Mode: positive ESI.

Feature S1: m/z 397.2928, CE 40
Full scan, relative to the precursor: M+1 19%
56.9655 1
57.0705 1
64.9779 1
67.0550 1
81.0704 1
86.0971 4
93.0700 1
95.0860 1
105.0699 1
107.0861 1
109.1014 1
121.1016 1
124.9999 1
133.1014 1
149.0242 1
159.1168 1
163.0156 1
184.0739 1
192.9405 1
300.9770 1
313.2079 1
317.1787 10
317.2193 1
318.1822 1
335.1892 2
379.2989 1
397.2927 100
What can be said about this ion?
By mass alone: 159.1168 C12H15+, 133.1014 C10H13+, 121.1016 C9H13+, 109.1014 C8H13+, 107.0861 C8H11+, 105.0699 C8H9+, 95.0860 C7H11+, 93.0700 C7H9+, 86.0971 C5H12N+, 81.0704 C6H9+, 67.0550 C5H7+, 57.0705 C4H9+. Retention time: 502 s.

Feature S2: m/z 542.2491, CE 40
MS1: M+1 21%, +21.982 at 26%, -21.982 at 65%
55.0549 6 C4H7+
67.0549 19 C5H7+
69.0705 7 C5H9+
79.0547 12 C6H7+
81.0707 20 C6H9+
83.0860 6 C6H11+
86.0970 18 C5H12N+
91.0546 9 C7H7+
93.0703 17 C7H9+
95.0860 16 C7H11+
104.1073 27 C5H14NO+
105.0702 8 C8H9+
107.0858 9 C8H11+
109.1018 9 C8H13+
120.9665 22
121.1010 8 C9H13+
146.9818 32 C2H5NaO4P+
176.9926 9 C3H7NaO5P+
195.0035 14 C3H9NaO6P+
207.9986 43 C3H8NNaO6P+
300.9510 6
335.2584 16 C21H35O3+
437.2062 36
455.2168 100
482.2403 7
483.2408 42 C24H38NO7P+•
524.2385 8 C24H40NNaO8P+ (H2O lost)
542.2473 100 C24H42NNaO9P+ precursor
Which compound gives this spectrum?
The ion is C24H42NNaO9P+. Class: Glycerophospholipids. Retention time: 507 s.

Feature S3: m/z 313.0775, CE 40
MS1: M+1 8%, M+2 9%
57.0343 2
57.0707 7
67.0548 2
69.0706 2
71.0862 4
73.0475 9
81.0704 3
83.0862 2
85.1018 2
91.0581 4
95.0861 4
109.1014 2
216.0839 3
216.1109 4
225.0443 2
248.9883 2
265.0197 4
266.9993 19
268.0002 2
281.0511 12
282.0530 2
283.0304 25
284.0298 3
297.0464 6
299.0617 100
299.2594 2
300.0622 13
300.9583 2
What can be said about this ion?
Neutral losses: CH4O to 281.0511. By mass alone: 57.0707 C4H9+. Retention time: 506 s.

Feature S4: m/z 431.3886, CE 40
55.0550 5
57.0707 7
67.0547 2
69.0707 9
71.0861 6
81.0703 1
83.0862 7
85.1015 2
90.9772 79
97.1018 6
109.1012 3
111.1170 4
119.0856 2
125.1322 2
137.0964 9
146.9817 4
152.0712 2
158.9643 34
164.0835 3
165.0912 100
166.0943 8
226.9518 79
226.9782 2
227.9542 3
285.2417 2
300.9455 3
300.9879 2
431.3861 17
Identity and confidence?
Likely alpha-Tocopherol, Cc1c(C)c2c(c(C)c1O)CCC(C)(CCCC(C)CCCC(C)CCCC(C)C)O2 or a close isomer (C29H50O2, [M+H]+). Some main peaks are unassigned, so the spectrum may be mixed. The spectrum may be mixed. Retention time: 502 s.

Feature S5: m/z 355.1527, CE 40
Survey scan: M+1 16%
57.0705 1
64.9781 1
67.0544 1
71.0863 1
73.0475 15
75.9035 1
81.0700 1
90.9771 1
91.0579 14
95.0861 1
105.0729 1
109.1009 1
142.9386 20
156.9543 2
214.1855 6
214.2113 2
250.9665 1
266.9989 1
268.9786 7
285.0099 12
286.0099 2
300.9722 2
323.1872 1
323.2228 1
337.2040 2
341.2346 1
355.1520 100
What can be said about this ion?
Reads as siloxane background ion. Retention time: 501 s.

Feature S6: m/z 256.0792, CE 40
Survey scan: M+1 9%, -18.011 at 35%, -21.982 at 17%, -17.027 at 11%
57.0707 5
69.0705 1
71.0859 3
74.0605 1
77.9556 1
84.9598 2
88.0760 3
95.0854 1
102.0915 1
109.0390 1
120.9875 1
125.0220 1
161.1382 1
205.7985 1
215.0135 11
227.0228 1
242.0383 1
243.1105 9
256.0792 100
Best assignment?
By mass alone: 102.0915 C5H12NO+, 88.0760 C4H10NO+, 74.0605 C3H8NO+, 71.0859 C5H11+, 69.0705 C5H9+, 57.0707 C4H9+. Retention time: 503 s.

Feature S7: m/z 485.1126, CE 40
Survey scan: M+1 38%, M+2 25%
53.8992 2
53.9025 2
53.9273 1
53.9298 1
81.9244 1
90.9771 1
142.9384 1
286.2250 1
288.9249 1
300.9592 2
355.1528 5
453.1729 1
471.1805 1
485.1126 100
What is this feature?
Best ion formula, uncertain: C23H21F3N2NaO3S+. This ion alone may not settle the call. Retention time: 504 s.

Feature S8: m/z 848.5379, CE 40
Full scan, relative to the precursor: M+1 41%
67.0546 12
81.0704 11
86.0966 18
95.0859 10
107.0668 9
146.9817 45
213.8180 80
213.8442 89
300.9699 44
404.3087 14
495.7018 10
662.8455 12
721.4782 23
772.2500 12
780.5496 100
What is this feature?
By mass alone: 95.0859 C7H11+, 86.0966 C5H12N+, 81.0704 C6H9+, 67.0546 C5H7+. Retention time: 504 s.

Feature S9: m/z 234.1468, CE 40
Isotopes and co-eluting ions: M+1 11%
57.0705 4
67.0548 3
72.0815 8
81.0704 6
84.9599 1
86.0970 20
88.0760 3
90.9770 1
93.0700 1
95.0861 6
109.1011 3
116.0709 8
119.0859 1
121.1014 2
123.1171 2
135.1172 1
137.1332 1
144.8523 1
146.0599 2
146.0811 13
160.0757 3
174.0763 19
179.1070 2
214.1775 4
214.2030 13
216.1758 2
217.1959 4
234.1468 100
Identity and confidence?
By mass alone: 146.0811 C6H12NO3+, 137.1332 C10H17+, 135.1172 C10H15+, 123.1171 C9H15+, 121.1014 C9H13+, 116.0709 C5H10NO2+, 109.1011 C8H13+, 95.0861 C7H11+, 93.0700 C7H9+, 88.0760 C4H10NO+, 86.0970 C5H12N+, 81.0704 C6H9+, 72.0815 C4H10N+, 67.0548 C5H7+, 57.0705 C4H9+. Retention time: 501 s.

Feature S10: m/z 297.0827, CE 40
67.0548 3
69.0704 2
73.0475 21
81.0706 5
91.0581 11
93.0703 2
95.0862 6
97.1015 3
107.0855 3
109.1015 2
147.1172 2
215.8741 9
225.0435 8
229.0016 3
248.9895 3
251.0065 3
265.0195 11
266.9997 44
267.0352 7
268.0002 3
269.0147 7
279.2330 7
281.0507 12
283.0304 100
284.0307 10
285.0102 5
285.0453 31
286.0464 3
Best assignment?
By mass alone: 95.0862 C7H11+, 81.0706 C6H9+. The spectrum may be mixed. Retention time: 506 s.

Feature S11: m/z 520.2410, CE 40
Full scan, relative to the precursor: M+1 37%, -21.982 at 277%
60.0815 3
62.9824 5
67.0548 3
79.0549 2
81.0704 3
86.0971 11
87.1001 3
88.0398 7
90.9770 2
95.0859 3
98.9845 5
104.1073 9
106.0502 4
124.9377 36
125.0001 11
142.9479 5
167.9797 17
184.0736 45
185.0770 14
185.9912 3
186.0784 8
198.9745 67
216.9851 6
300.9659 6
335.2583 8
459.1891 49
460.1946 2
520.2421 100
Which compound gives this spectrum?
By mass alone: 106.0502 C3H8NO3+, 104.1073 C5H14NO+, 88.0398 C3H6NO2+, 86.0971 C5H12N+. Retention time: 505 s.

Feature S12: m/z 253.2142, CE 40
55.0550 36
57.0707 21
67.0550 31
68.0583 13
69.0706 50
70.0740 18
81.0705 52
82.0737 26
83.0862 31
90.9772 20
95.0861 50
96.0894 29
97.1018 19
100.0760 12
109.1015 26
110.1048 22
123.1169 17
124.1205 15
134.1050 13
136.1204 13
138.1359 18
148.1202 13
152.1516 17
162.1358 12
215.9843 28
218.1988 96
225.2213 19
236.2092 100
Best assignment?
By mass alone: 57.0707 C4H9+. The spectrum may be mixed. Retention time: 505 s.

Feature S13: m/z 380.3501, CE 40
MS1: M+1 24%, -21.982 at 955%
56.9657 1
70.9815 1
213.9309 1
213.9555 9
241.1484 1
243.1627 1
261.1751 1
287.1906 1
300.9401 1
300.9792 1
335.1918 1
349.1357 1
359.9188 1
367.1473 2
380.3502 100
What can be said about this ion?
The ion is C22H47NNaO2+. This ion alone may not settle the call. Retention time: 506 s.

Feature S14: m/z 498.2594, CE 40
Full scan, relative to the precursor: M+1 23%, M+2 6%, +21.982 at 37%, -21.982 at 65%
55.0559 2
67.0560 6
69.0715 2
79.0560 3
81.0717 6
90.9784 19 C3NaO2+
91.0559 2
93.0716 4
95.0861 6 C7H11+
107.0872 3
109.1029 2
120.9664 14
121.1028 2
145.9980 4
158.9643 9
164.0103 2
176.9927 6 C3H7NaO5P+
195.0033 56 C3H9NaO6P+
226.9517 23
300.9684 3
304.2653 2
335.2588 11 C21H35O3+
375.2508 5 C21H36NaO4+
437.2065 25 C21H35NaO6P+ (C2H7NO lost)
438.2095 2
455.2169 100 C21H37NaO7P+ (C2H5N lost)
456.2202 7
498.2585 72 C23H42NNaO7P+ precursor
Identity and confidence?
Probably LPE 18:3, C23H42NO7P, as [M+Na]+. Retention time: 506 s.

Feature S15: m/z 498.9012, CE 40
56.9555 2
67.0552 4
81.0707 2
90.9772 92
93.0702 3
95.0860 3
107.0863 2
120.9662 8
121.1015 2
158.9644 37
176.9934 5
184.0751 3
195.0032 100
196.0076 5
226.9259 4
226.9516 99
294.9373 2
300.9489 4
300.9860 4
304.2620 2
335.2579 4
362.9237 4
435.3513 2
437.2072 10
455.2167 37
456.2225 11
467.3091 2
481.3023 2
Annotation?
Probably not a sample metabolite as such: salt cluster ion, C7H3O10F6Na6+. A better scan would help confirm this. The spectrum may be mixed. Retention time: 504 s.

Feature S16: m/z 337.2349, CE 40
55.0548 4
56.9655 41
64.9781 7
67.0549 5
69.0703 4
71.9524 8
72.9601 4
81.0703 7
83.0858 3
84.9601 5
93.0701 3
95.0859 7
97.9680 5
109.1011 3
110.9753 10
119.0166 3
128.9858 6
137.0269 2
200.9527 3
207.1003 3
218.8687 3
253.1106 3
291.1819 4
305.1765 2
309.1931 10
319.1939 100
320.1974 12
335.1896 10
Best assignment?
Best ion formula, uncertain: C18H34NaO4+. This spectrum alone may not be enough to confirm it. The spectrum may be mixed. Retention time: 501 s.

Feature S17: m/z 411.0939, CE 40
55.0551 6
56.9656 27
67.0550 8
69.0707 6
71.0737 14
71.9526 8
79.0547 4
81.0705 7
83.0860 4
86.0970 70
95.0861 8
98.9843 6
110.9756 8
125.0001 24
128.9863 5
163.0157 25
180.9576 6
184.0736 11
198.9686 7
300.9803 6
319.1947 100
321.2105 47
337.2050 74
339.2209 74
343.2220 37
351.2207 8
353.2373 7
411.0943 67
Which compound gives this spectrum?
By mass alone: 95.0861 C7H11+, 86.0970 C5H12N+, 81.0705 C6H9+, 69.0707 C5H9+, 67.0550 C5H7+, 55.0551 C4H7+. The spectrum may be mixed. Retention time: 503 s.

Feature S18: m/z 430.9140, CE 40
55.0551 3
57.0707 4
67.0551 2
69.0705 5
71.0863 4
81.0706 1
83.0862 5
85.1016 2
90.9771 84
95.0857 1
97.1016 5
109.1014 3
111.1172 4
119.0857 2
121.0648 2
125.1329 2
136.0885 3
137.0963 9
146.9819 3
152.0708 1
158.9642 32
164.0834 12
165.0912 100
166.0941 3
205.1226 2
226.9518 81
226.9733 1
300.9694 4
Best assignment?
Probably not a sample metabolite as such: salt cluster ion, C6O6F9Na4+. The spectrum may be mixed. Retention time: 502 s.

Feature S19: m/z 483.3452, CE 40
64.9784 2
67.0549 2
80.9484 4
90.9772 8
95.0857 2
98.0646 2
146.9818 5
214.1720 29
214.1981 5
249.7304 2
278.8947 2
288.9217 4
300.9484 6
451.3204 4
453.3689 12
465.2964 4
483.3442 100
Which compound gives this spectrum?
By mass alone: 95.0857 C7H11+, 67.0549 C5H7+. The spectrum may be mixed. Retention time: 505 s.

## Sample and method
Sample origin: Triticum aestivum
Mass spectrometer: Thermo Q Exactive HF-X Orbitrap
Sample: material: grain; strain: Zhengmai 7698; extract: 80% methanol; method: positive polarity, C18; sample source: wheat grains; chromatography: Reversed phase; Thermo Hypersil GOLD C18 (100 x 2.1mm, 1.9um)
Study: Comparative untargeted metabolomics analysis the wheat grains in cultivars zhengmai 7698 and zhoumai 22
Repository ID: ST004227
